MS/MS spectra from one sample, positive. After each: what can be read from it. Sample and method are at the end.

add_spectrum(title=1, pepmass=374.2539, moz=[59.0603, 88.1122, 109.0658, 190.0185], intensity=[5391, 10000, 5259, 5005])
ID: Ion formula probably C19H36NO6+. This scan alone may not settle the call. The spectrum may be mixed. Eluted at 4.1 min. Energy setting: 30.

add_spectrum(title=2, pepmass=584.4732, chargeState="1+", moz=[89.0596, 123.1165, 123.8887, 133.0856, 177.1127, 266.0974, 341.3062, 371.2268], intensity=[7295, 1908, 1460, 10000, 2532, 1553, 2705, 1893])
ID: [M+NH4]+ of C30H62O9; a weak lead is CCCCCCCCCCCCCCOCCOCCOCCOCCOCCOCCOCCOCCO or something close to it. Class: Organooxygen compounds. Eluted at 4.1 min. Energy setting: 30.
Chance of each structure for C30H62O9 [M+NH4]+: CCCCCCCCCCCCCCOCCOCCOCCOCCOCCOCCOCCOCCO, p=0.58 | none of these, p=0.42
Fragment ions: m/z 371.2268 C16H35O9+ | m/z 177.1127 C8H17O4+ | m/z 133.0856 C6H13O3+ | m/z 123.1165 C9H15+ | m/z 89.0596 C4H9O2+

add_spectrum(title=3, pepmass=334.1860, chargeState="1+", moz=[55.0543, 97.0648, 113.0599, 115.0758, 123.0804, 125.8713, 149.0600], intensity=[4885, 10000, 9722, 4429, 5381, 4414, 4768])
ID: Likely formula C15H24O7 ([M+NH4]+, ion C15H28NO7+). This scan alone may not settle the call. Eluted at 4.1 min. Energy setting: 30.
Fragment ions: m/z 149.0600 C9H9O2+ | m/z 123.0804 C8H11O+ | m/z 115.0758 C6H11O2+ | m/z 113.0599 C6H9O2+ | m/z 97.0648 C6H9O+ | m/z 55.0543 C4H7+

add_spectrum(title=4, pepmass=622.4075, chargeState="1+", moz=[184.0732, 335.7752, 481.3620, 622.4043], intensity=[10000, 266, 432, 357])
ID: Likely the lipid PC 23:1;O (C31H60NO9P, [M+H]+). Eluted at 4.1 min. Energy setting: 30.
Fragment ions: m/z 622.4043 precursor | m/z 184.0732 C5H15NO4P+

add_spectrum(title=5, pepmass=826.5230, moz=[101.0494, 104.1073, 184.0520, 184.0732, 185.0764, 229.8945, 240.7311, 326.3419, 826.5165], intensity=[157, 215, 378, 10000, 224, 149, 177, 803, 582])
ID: Ion formula probably C44H77NO11P+. Eluted at 4.1 min. Energy setting: 30.
Fragment ions: m/z 826.5165 precursor | m/z 326.3419 C21H44NO+ | m/z 184.0732 C5H15NO4P+

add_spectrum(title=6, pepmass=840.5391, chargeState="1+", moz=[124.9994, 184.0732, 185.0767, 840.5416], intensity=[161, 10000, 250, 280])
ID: Ion formula probably C45H79NO11P+. Another ion of the same compound would help confirm this. Eluted at 4.1 min. Energy setting: 30.
Fragment ions: m/z 840.5416 precursor | m/z 184.0732 C5H15NO4P+

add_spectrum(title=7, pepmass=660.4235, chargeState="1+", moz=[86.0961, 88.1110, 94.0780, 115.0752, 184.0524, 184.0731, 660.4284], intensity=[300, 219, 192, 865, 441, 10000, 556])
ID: Candidate ion formulas, none certain: C34H63NO9P+ (92% of fragment height). Under C34H63NO9P+: fragment formulas: 184.0731 C5H15NO4P+, 115.0752 C6H11O2+. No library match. Eluted at 4.1 min. Energy setting: 30.

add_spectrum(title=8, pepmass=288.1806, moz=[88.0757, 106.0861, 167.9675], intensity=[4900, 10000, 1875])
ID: Ion formula probably C14H26NO5+. The spectrum may be mixed. Eluted at 4.1 min. Energy setting: 30.
Fragment ions: m/z 106.0861 C4H12NO2+ | m/z 88.0757 C4H10NO+

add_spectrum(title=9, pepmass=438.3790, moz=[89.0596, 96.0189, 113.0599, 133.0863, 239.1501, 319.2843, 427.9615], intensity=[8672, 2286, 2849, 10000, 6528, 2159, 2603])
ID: Likely formula C23H48O6 ([M+NH4]+, ion C23H52NO6+). Class: Organooxygen compounds. The spectrum may be mixed. Eluted at 4.1 min. Energy setting: 30.
Chance of each structure for C23H48O6 [M+NH4]+: 2-[2-[2-[2-(2-tridecoxyethoxy)ethoxy]ethoxy]ethoxy]ethanol, CCCCCCCCCCCCCOCCOCCOCCOCCOCCO, p=0.15 | CCCCCCCCCCCC(C)OCCOCCOCCOCCOCCO (in silico), p=0.05 | none of these, p=0.80
Fragment ions: m/z 319.2843 C18H39O4+ | m/z 113.0599 C6H9O2+

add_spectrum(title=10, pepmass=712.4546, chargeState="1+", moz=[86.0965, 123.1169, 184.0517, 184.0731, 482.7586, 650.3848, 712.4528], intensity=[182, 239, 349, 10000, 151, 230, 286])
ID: Ion formula probably C38H67NO9P+. Eluted at 4.1 min. Energy setting: 30.
Fragment ions: m/z 712.4528 precursor | m/z 184.0731 C5H15NO4P+

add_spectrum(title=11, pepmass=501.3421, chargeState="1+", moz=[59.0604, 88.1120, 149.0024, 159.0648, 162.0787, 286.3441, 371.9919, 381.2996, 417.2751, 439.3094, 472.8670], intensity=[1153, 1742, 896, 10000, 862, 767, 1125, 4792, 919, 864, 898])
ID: Ion formula probably C27H49O8+. This scan alone may not settle the call. Eluted at 4.1 min. Energy setting: 30.
Chance of each structure for C27H48O8 [M+H]+: 2,3-diacetyloxypropyl 12-acetyloxyoctadecanoate, CCCCCCC(CCCCCCCCCCC(=O)OCC(COC(C)=O)OC(C)=O)OC(C)=O, p=0.17 | CCCCCCCC(CCCCCCCCCC(=O)OCC(COC(C)=O)OC(C)=O)OC(C)=O, p=0.03 | none of these, p=0.80
Fragment ions: m/z 381.2996 C23H41O4+ | m/z 159.0648 C7H11O4+

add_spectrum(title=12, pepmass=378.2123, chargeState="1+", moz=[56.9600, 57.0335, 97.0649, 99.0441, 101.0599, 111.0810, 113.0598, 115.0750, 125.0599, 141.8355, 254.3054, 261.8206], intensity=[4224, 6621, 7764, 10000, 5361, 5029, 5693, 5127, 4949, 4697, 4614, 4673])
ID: Likely formula C17H28O8 ([M+NH4]+, ion C17H32NO8+). Eluted at 4.1 min. Energy setting: 30.
Chance of each structure for C17H28O8 [M+NH4]+: C(OCC(COCC1CO1)(COCC1CO1)COCC1CO1)C1CO1, p=0.28 | CCC(=O)OCC(COC(=O)CC)(COC(=O)CC)COC(=O)CC, p=0.05 | none of these, p=0.67
Fragment ions: m/z 125.0599 C7H9O2+ | m/z 115.0750 C6H11O2+ | m/z 113.0598 C6H9O2+ | m/z 111.0810 C7H11O+ | m/z 101.0599 C5H9O2+ | m/z 99.0441 C5H7O2+ | m/z 97.0649 C6H9O+ | m/z 57.0335 C3H5O+

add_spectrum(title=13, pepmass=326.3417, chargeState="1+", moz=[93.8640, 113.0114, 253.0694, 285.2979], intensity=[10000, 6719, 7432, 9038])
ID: Composition C21H44NO+; not identified further. This scan alone may not settle the call. Some main peaks are unassigned, so the spectrum may be mixed. Eluted at 4.1 min. Energy setting: 30.

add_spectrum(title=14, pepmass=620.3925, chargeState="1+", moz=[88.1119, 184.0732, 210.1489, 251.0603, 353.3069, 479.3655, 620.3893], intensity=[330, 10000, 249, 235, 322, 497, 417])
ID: Ion formula probably C31H59NO9P+. Eluted at 4.1 min. Energy setting: 30.
Fragment ions: m/z 620.3893 precursor | m/z 184.0732 C5H15NO4P+

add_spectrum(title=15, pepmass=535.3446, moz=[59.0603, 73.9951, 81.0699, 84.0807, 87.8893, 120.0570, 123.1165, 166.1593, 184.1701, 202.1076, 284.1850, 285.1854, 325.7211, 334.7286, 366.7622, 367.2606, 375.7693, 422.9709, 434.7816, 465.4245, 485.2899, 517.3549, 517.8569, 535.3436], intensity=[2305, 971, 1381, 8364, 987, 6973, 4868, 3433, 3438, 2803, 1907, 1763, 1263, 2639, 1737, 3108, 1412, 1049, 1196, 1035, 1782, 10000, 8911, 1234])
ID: Fragments with one fitting formula: 123.1165 C9H15+, 84.0807 C5H10N+, 81.0699 C6H9+, 59.0603 C2H7N2+. Often a marker: 84.0807 (lysine or pipecolate immonium); isomers are possible. Formula: undetermined. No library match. Eluted at 4.1 min. Energy setting: 30.

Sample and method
Species: Caenorhabditis elegans
Acquired on: Thermo Orbitrap ID-X Tribrid
Time: day 1 adult
Method: positive mode lipidomics, C18
Material: whole worms (day 1 adults)
Genotype: osm-8(dr170) mutant
Medium: NGM plates with OP50, 51 mM NaCl
Sample: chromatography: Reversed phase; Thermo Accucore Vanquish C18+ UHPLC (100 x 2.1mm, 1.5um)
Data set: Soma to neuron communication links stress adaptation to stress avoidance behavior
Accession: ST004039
